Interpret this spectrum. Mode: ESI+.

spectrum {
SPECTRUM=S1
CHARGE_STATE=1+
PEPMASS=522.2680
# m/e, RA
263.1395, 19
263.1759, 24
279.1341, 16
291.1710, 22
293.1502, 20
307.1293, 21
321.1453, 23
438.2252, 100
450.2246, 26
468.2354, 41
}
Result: No confident match or formula. Retention time: 2.1 min.

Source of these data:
Source: Streptomyces sp. OV198
Acquired on: Q Exactive
Method: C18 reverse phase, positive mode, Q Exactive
Medium: R2A
Extract: methanol-water (1:1)
Strain: Streptomyces sp. OV198
Material: culture supernatant
Study: Populus trees 153 microbial isolates
Repository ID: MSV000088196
